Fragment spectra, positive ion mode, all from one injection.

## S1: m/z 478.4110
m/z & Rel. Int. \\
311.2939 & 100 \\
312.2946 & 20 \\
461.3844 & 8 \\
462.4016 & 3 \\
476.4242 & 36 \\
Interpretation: Tentative composition C26H56NO6+. This scan alone may not settle the call. Much of the strong signal is not assigned to this ion. Retention time: 494 s.

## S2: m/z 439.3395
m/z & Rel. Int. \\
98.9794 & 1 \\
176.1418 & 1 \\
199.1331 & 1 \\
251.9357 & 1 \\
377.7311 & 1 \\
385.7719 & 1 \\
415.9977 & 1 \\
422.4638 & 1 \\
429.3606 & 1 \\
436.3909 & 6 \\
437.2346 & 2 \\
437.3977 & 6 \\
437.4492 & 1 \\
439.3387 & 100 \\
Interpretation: Tentative composition C24H48NaO5+. Another ion of the same compound would help confirm this. Retention time: 493 s.

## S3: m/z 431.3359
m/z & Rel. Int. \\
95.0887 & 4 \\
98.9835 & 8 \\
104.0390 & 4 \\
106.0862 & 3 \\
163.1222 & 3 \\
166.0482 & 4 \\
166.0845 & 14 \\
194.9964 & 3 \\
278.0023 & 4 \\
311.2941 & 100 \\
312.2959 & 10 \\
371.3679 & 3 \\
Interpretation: [M+H]+ of C24H46O6; a weak lead is 2-[2-(2-octadecanoyloxyethoxy)ethoxy]acetic acid, CCCCCCCCCCCCCCCCCC(=O)OCCOCCOCC(=O)O or something close to it. Estimated probability 0.59. Retention time: 485 s.
Chance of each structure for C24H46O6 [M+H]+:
  2-[2-(2-octadecanoyloxyethoxy)ethoxy]acetic acid, CCCCCCCCCCCCCCCCCC(=O)OCCOCCOCC(=O)O: 0.59
  Sorbitan stearate, CCCCCCCCCCCCCCCCCC(=O)OCC(O)C1OCC(O)C1O: 0.13
  none of these: 0.28
Fragment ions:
  311.2941 C20H39O2+

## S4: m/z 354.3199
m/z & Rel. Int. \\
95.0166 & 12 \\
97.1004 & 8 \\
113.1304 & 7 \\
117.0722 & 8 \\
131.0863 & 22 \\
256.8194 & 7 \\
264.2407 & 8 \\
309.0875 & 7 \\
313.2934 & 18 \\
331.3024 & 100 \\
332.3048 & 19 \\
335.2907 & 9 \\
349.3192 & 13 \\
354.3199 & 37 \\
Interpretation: By mass alone: 131.0863 C10H11+, 97.1004 C7H13+. Retention time: 477 s.

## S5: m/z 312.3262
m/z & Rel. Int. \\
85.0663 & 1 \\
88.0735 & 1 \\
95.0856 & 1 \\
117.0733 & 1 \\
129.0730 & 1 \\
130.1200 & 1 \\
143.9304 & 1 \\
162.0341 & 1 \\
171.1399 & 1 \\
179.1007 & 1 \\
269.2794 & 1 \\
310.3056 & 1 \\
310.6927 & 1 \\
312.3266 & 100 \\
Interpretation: Tentative composition C20H42NO+. This scan alone may not settle the call. Retention time: 487 s.

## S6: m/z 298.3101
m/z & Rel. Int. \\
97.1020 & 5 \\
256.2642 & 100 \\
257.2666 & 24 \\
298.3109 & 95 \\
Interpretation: C19H40NO+; most likely C19H39NO as [M+H]+. No structure assigned. Estimated probability 0.86. Retention time: 479 s.
Fragment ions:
  298.3109 precursor
  256.2642 C16H34NO+ loss of C3H6
  97.1020 C7H13+

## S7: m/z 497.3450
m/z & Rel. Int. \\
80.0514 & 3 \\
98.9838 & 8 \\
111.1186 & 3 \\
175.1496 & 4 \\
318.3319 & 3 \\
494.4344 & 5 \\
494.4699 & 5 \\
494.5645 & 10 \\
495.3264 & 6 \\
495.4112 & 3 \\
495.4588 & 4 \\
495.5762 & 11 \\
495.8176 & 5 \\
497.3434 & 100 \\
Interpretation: Unknown. Retention time: 483 s.

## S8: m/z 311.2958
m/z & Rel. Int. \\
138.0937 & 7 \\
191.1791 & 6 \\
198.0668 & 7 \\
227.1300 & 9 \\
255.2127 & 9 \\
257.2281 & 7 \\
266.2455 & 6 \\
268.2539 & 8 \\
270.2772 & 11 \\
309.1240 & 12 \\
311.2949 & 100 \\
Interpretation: Tentative composition C20H39O2+. This scan alone may not settle the call. Retention time: 484 s.

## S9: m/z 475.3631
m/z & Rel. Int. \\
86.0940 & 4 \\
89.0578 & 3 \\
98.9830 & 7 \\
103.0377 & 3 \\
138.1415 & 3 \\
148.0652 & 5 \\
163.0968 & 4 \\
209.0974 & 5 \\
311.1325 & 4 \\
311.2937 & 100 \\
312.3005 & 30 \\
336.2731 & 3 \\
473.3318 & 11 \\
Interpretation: [M+H]+ of C26H50O7; a weak lead is 2-[2-[2-(2-octadecanoyloxyethoxy)ethoxy]ethoxy]acetic acid, CCCCCCCCCCCCCCCCCC(=O)OCCOCCOCCOCC(=O)O or something close to it. Estimated probability 0.64. Retention time: 485 s.
Chance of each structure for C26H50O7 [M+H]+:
  2-[2-[2-(2-octadecanoyloxyethoxy)ethoxy]ethoxy]acetic acid, CCCCCCCCCCCCCCCCCC(=O)OCCOCCOCCOCC(=O)O: 0.64
  none of these: 0.36
Fragment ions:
  311.2937 C20H39O2+

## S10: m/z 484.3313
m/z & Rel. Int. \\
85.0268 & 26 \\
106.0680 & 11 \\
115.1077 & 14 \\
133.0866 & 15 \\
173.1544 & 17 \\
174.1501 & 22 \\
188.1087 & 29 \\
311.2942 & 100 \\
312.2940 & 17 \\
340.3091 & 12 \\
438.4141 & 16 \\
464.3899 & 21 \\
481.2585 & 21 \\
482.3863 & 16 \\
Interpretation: By mass alone: 173.1544 C10H21O2+, 133.0866 C6H13O3+. Often a marker: 133.0866 (polyethylene glycol unit); isomers are possible. Retention time: 478 s.

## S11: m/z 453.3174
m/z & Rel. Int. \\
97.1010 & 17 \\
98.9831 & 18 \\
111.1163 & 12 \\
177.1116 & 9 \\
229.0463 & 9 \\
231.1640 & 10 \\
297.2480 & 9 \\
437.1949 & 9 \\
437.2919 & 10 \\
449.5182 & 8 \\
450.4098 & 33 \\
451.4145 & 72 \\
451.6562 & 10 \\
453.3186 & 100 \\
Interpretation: Tentative composition C24H46NaO6+. This scan alone may not settle the call. Retention time: 484 s.

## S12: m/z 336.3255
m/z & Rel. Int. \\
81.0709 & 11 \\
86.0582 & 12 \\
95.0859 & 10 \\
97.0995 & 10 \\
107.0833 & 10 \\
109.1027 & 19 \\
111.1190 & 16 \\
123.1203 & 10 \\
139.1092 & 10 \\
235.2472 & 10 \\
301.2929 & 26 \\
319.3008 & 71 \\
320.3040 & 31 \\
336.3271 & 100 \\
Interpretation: Composition C22H42NO+; not identified further. This scan alone may not settle the call. Retention time: 482 s.

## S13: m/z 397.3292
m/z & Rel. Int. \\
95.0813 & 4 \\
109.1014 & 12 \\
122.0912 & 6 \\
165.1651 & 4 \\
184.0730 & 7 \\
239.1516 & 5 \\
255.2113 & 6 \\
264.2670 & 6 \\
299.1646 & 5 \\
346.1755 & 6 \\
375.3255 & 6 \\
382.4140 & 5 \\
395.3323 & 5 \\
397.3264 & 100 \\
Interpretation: By mass alone: 109.1014 C8H13+. Retention time: 483 s.

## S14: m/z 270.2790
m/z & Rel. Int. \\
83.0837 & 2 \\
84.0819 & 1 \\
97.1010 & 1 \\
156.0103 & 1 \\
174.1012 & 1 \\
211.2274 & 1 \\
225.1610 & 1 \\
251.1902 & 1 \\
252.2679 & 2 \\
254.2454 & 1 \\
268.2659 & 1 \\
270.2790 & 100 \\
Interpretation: Tentative composition C17H36NO+. This scan alone may not settle the call. Retention time: 491 s.

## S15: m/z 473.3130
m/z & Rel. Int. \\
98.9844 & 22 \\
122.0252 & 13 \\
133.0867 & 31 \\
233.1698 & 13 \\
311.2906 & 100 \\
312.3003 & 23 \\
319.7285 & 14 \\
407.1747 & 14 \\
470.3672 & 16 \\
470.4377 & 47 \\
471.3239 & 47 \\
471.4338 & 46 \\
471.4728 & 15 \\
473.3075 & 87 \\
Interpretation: Unknown. Retention time: 479 s.

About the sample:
Organism or sample type: Homo sapiens
Mass spectrometer: maXis
Study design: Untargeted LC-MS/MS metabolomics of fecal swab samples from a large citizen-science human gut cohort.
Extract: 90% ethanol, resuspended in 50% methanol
Material: feces
Clinical group: unhealthy (not otherwise specified)
Data set: AmericanGut3K dataset
Accession: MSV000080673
